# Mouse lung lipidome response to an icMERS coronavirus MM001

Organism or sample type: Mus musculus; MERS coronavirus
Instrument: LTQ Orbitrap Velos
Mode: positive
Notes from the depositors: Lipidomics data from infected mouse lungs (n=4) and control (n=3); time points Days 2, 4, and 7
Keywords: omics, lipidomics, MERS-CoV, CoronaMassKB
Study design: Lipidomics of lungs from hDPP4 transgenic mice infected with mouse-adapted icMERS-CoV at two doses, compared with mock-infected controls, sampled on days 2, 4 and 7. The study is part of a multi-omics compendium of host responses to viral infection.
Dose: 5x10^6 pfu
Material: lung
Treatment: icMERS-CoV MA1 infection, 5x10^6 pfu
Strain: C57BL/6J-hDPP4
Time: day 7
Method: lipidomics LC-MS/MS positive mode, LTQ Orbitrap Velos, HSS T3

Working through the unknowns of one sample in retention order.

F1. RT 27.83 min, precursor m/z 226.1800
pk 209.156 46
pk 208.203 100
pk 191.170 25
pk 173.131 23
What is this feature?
Ion formula C13H24NO2+; adduct and structure open. A better scan would help confirm this. Some main peaks are unassigned, so the spectrum may be mixed.

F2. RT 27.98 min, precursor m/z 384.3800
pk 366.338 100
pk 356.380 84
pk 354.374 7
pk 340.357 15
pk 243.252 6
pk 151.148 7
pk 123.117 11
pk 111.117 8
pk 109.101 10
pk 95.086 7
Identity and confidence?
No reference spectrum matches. No confident formula. Small ions: 151.148 C11H19+, 123.117 C9H15+, 111.117 C8H15+, 109.101 C8H13+, 95.086 C7H11+.

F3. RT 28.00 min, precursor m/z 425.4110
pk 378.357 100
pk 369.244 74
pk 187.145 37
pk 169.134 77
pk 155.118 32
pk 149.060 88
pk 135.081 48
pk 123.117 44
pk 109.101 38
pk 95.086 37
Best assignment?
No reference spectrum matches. No confident formula. Small ions: 123.117 C9H15+, 109.101 C8H13+, 95.086 C7H11+.

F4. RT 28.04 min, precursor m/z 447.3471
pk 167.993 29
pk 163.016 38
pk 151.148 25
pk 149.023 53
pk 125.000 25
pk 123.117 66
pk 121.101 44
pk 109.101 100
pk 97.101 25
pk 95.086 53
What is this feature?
Ion formula probably C28H47O4+.
Peak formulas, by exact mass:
  95.086: C7H11+
  97.101: C7H13+
  109.101: C8H13+
  121.101: C9H13+
  123.117: C9H15+
  149.023: C8H5O3+
  151.148: C11H19+

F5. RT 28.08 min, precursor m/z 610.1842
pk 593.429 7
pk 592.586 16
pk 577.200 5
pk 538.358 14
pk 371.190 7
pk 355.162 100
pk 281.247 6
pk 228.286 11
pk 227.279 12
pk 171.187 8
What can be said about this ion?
Reads as siloxane background ion. A better scan would help confirm this.

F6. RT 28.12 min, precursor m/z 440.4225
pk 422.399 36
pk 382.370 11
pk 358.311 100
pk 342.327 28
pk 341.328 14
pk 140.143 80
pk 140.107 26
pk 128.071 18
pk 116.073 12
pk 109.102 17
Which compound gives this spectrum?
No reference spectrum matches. No confident formula. Small ions: 140.143 C9H18N+, 128.071 C6H10NO2+, 109.102 C8H13+.

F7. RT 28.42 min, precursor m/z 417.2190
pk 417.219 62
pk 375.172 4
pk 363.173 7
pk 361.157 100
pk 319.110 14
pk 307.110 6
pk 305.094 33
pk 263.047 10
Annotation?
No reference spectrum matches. Formula candidates: C24H34O4P+ 0.22. Neutral losses: C4H8 to 361.157.

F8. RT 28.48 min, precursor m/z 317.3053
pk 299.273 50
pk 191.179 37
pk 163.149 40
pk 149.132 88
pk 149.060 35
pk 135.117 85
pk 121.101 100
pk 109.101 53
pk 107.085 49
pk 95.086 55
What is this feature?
A weak lead: MG O-16:0, C19H40O3, [M+H]+.
Peak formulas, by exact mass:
  95.086: C7H11+
  107.085: C8H11+
  109.101: C8H13+
  121.101: C9H13+
  135.117: C10H15+
  149.132: C11H17+
  163.149: C12H19+

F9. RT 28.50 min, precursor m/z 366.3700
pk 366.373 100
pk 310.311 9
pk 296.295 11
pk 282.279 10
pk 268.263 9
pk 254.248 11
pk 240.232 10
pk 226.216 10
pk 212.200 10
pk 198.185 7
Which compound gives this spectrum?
Tentatively N-pentylnonadec-9-enamide, CCCCCCCCCC=CCCCCCCCC(=O)NCCCCC or a related isomer (C24H47NO, [M+H]+). Class: Fatty Acyls.
Peak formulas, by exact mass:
  198.185: C12H24NO+
  212.200: C13H26NO+
  226.216: C14H28NO+
  240.232: C15H30NO+
  254.248: C16H32NO+
  268.263: C17H34NO+
  282.279: C18H36NO+
  296.295: C19H38NO+
  310.311: C20H40NO+
  366.373: C24H48NO+ precursor

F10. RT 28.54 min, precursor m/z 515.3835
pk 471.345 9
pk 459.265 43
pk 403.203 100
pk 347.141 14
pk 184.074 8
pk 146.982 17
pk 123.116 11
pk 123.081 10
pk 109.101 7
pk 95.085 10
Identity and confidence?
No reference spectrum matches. No confident formula. Small ions: 123.116 C9H15+, 109.101 C8H13+, 95.085 C7H11+.

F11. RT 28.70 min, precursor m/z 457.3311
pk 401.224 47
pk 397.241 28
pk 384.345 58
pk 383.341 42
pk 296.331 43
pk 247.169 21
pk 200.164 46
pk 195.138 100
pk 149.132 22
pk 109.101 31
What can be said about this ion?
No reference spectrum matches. No confident formula. Small ions: 109.101 C8H13+.

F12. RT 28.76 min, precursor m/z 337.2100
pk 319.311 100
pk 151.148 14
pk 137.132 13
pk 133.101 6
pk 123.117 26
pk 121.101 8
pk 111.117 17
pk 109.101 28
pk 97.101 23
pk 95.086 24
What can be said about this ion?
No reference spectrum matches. No confident formula. Small ions: 137.132 C10H17+, 133.101 C10H13+, 123.117 C9H15+, 121.101 C9H13+, 111.117 C8H15+, 109.101 C8H13+, 97.101 C7H13+, 95.086 C7H11+.

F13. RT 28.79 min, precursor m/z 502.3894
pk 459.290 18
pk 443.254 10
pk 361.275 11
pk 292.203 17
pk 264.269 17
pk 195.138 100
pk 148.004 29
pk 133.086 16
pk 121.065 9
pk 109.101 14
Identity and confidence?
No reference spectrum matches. Formula candidates: C31H52NO4+ 0.52. Under C31H52NO4+: fragments: 361.275 C23H37O3+, 264.269 C18H34N+, 195.138 C12H19O2+, 121.065 C8H9O+, 109.101 C8H13+.

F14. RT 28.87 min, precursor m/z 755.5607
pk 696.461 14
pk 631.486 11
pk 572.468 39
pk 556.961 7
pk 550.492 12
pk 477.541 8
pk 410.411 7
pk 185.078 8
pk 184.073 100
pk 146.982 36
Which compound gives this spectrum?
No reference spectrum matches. Formula candidates: C41H81NaO8P+ 0.09.

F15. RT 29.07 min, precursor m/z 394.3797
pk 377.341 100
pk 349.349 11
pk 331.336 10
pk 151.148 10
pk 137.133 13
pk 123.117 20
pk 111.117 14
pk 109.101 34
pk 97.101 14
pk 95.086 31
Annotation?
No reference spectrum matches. Formula candidates: C24H48N3O+ 0.14. Small ions: 151.148 C11H19+, 137.133 C10H17+, 123.117 C9H15+, 111.117 C8H15+, 109.101 C8H13+, 97.101 C7H13+, 95.086 C7H11+.

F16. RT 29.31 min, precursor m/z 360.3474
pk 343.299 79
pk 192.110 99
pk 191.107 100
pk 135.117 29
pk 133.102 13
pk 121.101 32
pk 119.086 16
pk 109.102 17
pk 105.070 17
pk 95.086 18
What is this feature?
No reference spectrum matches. No confident formula. Small ions: 135.117 C10H15+, 133.102 C10H13+, 121.101 C9H13+, 119.086 C9H11+, 109.102 C8H13+, 105.070 C8H9+, 95.086 C7H11+.

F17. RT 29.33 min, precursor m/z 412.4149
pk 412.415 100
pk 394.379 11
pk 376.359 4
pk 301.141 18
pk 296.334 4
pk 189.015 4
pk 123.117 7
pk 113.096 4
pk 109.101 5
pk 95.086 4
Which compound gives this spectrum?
Ion formula probably C26H54NO2+. A better scan would help confirm this.

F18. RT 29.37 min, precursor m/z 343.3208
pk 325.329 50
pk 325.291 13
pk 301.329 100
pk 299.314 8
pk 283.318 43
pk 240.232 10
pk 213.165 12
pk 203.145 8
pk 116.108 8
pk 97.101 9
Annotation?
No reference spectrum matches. No confident formula. Small ions: 116.108 C6H14NO+, 97.101 C7H13+.

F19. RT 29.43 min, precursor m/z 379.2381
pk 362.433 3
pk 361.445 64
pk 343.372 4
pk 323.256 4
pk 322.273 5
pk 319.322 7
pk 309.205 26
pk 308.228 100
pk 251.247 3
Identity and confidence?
Ion formula C24H31N2O2+; adduct and structure open. A better scan would help confirm this.

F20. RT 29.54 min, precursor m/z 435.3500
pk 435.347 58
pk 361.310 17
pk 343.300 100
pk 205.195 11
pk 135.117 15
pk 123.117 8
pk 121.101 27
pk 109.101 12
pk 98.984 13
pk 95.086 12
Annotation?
Ion C27H47O4+, likely [M+H]+ of C27H46O4; structure open. Class: Glycerolipids.
Peak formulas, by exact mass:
  95.086: C7H11+
  109.101: C8H13+
  121.101: C9H13+
  123.117: C9H15+
  135.117: C10H15+
  205.195: C15H25+
  343.300: C24H39O+
  361.310: C24H41O2+
  435.347: C27H47O4+ precursor

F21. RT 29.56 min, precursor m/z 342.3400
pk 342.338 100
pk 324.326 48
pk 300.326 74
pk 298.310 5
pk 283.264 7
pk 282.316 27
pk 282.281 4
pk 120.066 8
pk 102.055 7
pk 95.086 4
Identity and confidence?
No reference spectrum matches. No confident formula. Small ions: 120.066 C4H10NO3+, 102.055 C4H8NO2+.

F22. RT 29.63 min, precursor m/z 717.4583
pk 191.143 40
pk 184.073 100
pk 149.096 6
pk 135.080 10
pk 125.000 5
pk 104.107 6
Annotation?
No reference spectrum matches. Formula candidates: C40H66N2O7P+ 0.15. Small ions: 104.107 C5H14NO+.

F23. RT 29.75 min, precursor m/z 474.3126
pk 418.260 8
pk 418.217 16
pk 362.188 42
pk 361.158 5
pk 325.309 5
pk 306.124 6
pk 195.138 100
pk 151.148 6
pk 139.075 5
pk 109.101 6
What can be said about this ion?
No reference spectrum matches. No confident formula. Small ions: 151.148 C11H19+, 109.101 C8H13+.

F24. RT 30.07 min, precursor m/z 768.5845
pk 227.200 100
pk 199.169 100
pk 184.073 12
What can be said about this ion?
Tentatively CCCCCCCCCCCC(=O)OCCOCCOCCOCCOCCOCCOCCOCCOCCOC(=O)CCCCCCCCC or a related isomer (C40H78O12, [M+NH4]+). A better scan would help confirm this.
Peak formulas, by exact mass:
  184.073: C9H12O4+•
  199.169: C12H23O2+
  227.200: C14H27O2+
Candidates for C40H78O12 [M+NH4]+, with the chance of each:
  65% CCCCCCCCCCCC(=O)OCCOCCOCCOCCOCCOCCOCCOCCOCCOC(=O)CCCCCCCCC
  35% something else

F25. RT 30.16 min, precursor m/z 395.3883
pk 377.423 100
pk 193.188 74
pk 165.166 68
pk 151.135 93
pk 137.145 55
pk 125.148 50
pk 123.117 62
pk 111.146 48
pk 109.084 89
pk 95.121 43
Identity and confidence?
Ion formula C26H51O2+; adduct and structure open. A better scan would help confirm this. Some main peaks are unassigned, so the spectrum may be mixed.

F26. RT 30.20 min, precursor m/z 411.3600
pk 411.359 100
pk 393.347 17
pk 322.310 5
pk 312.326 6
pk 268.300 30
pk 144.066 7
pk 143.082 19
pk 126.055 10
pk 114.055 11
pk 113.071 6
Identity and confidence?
Ion formula probably C24H47N2O3+.
Peak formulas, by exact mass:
  113.071: C5H9N2O+
  114.055: C5H8NO2+
  126.055: C6H8NO2+
  143.082: C6H11N2O2+
  144.066: C6H10NO3+
  268.300: C18H38N+
  312.326: C20H42NO+
  322.310: C21H40NO+
  393.347: C24H45N2O2+
  411.359: C24H47N2O3+ precursor

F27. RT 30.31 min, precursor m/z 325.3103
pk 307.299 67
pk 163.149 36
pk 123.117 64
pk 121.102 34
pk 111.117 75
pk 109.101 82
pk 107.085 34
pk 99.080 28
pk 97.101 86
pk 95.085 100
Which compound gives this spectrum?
Ion C21H41O2+, likely [M+H]+ of C21H40O2; structure open.
Peak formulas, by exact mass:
  95.085: C7H11+
  97.101: C7H13+
  99.080: C6H11O+
  107.085: C8H11+
  109.101: C8H13+
  111.117: C8H15+
  121.102: C9H13+
  123.117: C9H15+
  163.149: C12H19+
  307.299: C21H39O+

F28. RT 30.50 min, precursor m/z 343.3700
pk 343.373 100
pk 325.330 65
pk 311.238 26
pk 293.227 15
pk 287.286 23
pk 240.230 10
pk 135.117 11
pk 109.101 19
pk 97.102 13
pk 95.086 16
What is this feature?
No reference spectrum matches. No confident formula. Small ions: 135.117 C10H15+, 109.101 C8H13+, 97.102 C7H13+, 95.086 C7H11+.

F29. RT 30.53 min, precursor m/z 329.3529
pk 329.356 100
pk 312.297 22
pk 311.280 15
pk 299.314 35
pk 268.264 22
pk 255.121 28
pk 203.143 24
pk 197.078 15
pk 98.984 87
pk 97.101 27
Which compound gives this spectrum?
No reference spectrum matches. No confident formula. Small ions: 97.101 C7H13+.

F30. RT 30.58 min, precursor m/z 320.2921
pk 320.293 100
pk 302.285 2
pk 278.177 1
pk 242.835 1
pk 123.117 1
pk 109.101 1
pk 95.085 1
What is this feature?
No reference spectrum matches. Formula candidates: C21H38NO+ 0.88. The first would be C21H37NO as [M+H]+. Under C21H38NO+: fragment formulas: 302.285 C21H36N+, 123.117 C9H15+, 109.101 C8H13+, 95.085 C7H11+.

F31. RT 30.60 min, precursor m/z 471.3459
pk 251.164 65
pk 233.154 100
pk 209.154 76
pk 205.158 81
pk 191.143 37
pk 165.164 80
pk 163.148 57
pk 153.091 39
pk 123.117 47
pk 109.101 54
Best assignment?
Ion C30H47O4+, likely [M+H]+ of C30H46O4; structure open.
Peak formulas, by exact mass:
  109.101: C8H13+
  123.117: C9H15+
  153.091: C9H13O2+
  163.148: C12H19+
  165.164: C12H21+
  191.143: C13H19O+
  205.158: C14H21O+
  209.154: C13H21O2+
  233.154: C15H21O2+
  251.164: C15H23O3+

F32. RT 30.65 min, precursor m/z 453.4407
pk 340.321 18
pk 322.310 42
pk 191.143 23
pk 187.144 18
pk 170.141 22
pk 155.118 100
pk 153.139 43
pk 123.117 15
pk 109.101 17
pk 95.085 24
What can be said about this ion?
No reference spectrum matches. Formula candidates: C28H57N2O2+ 0.25. Small ions: 153.139 C9H17N2+, 123.117 C9H15+, 109.101 C8H13+, 95.085 C7H11+.

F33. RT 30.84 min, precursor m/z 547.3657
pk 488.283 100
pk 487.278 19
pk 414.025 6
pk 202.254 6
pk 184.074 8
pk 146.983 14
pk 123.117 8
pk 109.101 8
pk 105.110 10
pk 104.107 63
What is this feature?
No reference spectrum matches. No confident formula. Small ions: 123.117 C9H15+, 109.101 C8H13+, 104.107 C5H14NO+. Often a marker: 104.107 (choline); isomers are possible.

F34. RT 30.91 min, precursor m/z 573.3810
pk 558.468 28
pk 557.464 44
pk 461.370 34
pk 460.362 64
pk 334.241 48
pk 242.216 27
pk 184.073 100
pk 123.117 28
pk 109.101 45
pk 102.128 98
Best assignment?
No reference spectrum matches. No confident formula. Small ions: 123.117 C9H15+, 109.101 C8H13+, 102.128 C6H16N+.
